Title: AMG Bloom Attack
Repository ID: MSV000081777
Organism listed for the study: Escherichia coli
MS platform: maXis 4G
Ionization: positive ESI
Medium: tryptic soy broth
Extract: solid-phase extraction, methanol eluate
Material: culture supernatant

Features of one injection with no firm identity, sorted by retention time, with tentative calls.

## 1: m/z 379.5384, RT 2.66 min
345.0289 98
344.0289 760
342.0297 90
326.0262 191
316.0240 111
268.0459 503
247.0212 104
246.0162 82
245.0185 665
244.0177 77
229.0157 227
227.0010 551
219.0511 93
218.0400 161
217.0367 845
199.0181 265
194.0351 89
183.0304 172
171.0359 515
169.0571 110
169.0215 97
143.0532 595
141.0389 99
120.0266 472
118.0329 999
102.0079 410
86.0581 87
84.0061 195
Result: Fragments with one fitting formula: 86.0581 C4H8NO+, 84.0061 C3H2NO2+. No formula scored well. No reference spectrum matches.

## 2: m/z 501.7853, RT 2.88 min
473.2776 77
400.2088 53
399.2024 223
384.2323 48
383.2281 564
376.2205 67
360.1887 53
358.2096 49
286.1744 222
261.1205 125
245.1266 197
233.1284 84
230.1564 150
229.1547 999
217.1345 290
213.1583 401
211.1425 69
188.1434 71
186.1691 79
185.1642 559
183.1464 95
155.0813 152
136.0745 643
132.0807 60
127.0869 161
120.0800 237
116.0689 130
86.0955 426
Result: Fragments with one fitting formula: 132.0807 C9H10N+, 116.0689 C5H10NO2+, 86.0955 C5H12N+. Commonly read as 86.0955 (leucine or isoleucine immonium), though other structures fit. No formula scored well. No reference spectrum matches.

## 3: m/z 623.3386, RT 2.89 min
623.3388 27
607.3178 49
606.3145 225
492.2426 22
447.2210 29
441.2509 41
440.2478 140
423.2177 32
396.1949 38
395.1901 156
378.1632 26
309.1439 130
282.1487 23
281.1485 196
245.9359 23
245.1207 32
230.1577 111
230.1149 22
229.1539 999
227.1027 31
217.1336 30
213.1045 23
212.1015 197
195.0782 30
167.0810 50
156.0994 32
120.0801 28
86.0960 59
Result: Ion C29H47N6O9+, likely [M+H]+ of C29H46N6O9; structure open.
Assigned peaks: 623.3388 C29H47N6O9+ (precursor); 606.3145 C29H44N5O9+; 229.1539 C11H21N2O3+; 212.1015 C9H14N3O3+; 167.0810 C8H11N2O2+; 86.0960 C5H12N+

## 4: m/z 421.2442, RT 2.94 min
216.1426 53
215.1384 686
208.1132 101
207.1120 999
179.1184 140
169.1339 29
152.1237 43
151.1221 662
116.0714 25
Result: Ion C21H33N4O5+, likely [M+H]+ of C21H32N4O5; structure open. Likely class: Carboxylic acids and derivatives.
Assigned peaks: 215.1384 C10H19N2O3+; 207.1120 C11H15N2O2+; 179.1184 C10H15N2O+; 151.1221 C9H15N2+

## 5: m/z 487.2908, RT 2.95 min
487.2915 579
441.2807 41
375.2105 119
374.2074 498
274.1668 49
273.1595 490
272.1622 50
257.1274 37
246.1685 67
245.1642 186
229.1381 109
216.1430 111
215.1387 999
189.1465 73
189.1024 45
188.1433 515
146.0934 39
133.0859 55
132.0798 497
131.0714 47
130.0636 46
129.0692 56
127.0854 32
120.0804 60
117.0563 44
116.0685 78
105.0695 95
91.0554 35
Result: Ion C26H39N4O5+, likely [M+H]+ of C26H38N4O5; structure open.
Assigned peaks: 487.2915 C26H39N4O5+ (precursor); 441.2807 C25H37N4O3+; 273.1595 C16H21N2O2+; 272.1622 C17H22NO2+; 245.1642 C15H21N2O+; 215.1387 C10H19N2O3+; 189.1024 C11H13N2O+; 188.1433 C13H18N+; 132.0798 C9H10N+; 131.0714 C6H11O3+; 130.0636 C9H8N+; 129.0692 C10H9+; 120.0804 C8H10N+; 105.0695 C8H9+

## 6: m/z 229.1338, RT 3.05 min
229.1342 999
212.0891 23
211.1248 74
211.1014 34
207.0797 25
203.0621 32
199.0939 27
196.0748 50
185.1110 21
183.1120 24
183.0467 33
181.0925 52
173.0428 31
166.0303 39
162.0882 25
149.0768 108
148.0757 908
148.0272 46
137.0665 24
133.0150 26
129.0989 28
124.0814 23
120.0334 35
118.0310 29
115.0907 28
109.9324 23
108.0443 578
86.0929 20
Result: Ion C14H17N2O+, likely [M+H]+ of C14H16N2O; structure open. This scan alone may not settle the call.
Assigned peaks: 229.1342 C14H17N2O+ (precursor); 148.0757 C9H10NO+; 108.0443 C6H6NO+

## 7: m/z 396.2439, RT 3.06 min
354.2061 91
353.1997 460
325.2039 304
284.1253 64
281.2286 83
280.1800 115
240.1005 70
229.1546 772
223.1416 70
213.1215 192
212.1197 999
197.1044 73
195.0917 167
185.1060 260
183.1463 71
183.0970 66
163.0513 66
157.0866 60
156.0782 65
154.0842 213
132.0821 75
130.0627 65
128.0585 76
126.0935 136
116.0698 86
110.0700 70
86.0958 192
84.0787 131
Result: Fragments with one fitting formula: 116.0698 C5H10NO2+, 86.0958 C5H12N+. Commonly read as 86.0958 (leucine or isoleucine immonium), though other structures fit. No formula scored well. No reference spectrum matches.

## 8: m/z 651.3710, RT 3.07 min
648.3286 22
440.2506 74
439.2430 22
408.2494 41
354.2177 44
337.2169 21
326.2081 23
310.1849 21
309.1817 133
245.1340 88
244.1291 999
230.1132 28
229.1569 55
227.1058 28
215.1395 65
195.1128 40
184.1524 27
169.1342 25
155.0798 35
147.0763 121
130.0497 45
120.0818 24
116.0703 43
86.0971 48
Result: Ion C31H51N6O9+, likely [M+H]+ of C31H50N6O9; structure open.
Assigned peaks: 244.1291 C10H18N3O4+; 229.1569 C16H21O+; 215.1395 C10H19N2O3+; 147.0763 C5H11N2O3+; 130.0497 C5H8NO3+; 116.0703 C5H10NO2+; 86.0971 C5H12N+

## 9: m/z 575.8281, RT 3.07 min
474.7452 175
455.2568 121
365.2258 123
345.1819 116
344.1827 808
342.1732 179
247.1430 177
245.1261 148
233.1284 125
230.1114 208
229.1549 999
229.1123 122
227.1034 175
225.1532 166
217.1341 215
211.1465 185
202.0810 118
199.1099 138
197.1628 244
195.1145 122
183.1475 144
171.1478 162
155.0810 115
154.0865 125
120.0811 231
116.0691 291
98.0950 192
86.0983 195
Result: Fragments with one fitting formula: 116.0691 C5H10NO2+, 98.0950 C6H12N+. No formula scored well. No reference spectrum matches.

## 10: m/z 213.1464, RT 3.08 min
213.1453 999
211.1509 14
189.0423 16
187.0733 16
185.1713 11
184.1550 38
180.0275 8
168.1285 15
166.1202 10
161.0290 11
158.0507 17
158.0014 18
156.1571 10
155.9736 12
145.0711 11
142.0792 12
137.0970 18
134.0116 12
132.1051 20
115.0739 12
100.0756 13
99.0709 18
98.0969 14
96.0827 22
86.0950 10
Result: Fragments with one fitting formula: 137.0970 C9H13O+. No formula scored well. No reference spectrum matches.

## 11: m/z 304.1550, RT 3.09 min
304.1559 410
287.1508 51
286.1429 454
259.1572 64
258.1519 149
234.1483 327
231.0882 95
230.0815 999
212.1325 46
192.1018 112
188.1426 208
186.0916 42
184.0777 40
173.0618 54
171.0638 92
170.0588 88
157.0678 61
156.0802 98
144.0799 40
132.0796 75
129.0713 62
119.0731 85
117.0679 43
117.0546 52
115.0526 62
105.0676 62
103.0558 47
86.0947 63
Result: Ion C17H22NO4+, likely [M+H]+ of C17H21NO4; structure open.
Assigned peaks: 304.1559 C17H22NO4+ (precursor); 286.1429 C17H20NO3+; 234.1483 C14H20NO2+; 230.0815 C13H12NO3+; 192.1018 C11H14NO2+; 188.1426 C13H18N+; 186.0916 C12H12NO+; 171.0638 C8H11O4+; 170.0588 C11H8NO+; 156.0802 C11H10N+; 144.0799 C10H10N+; 132.0796 C9H10N+; 117.0679 C9H9+; 117.0546 C5H9O3+; 115.0526 C9H7+; 86.0947 C5H12N+

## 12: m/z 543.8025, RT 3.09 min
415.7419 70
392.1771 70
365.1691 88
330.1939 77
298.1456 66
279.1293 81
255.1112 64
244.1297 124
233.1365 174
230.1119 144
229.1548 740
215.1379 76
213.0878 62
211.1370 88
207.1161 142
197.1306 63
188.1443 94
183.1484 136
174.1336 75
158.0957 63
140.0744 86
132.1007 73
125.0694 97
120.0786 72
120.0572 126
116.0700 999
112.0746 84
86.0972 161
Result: Fragments with one fitting formula: 116.0700 C5H10NO2+, 86.0972 C5H12N+. Commonly read as 86.0972 (leucine or isoleucine immonium), though other structures fit. No formula scored well. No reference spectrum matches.

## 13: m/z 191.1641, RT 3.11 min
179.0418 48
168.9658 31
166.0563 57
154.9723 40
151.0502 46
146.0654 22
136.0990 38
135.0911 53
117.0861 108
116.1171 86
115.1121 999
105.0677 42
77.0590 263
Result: Ion C10H23O3+, likely [M+H]+ of C10H22O3; structure open. Likely class: Organooxygen compounds. This scan alone may not settle the call.
Assigned peaks: 115.1121 C7H15O+; 77.0590 C3H9O2+

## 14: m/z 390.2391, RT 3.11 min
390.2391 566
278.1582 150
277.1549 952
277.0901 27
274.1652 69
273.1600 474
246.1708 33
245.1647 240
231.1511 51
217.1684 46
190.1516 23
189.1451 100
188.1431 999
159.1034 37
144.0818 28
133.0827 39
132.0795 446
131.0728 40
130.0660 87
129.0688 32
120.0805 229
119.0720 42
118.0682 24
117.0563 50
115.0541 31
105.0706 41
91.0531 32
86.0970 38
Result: Ion formula probably C21H32N3O4+.
Assigned peaks: 390.2391 C21H32N3O4+ (precursor); 273.1600 C16H21N2O2+; 245.1647 C15H21N2O+; 217.1684 C14H21N2+; 188.1431 C13H18N+; 132.0795 C9H10N+; 130.0660 C9H8N+; 120.0805 C8H10N+; 105.0706 C8H9+

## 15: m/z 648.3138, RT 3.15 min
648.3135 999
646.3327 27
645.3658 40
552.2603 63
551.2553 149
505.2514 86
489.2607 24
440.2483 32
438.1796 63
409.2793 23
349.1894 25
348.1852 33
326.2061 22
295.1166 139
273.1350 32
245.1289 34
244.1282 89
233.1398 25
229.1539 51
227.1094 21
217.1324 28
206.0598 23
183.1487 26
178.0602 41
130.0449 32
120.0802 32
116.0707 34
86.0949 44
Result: Ion C31H43N7NaO7+, likely [M+Na]+ of C31H43N7O7; structure open. Likely class: Carboxylic acids and derivatives. This ion alone may not settle the call.
Assigned peaks: 648.3135 C31H43N7NaO7+ (precursor); 233.1398 C12H17N4O+; 183.1487 C10H19N2O+; 120.0802 C8H10N+; 116.0707 C5H10NO2+; 86.0949 C5H12N+
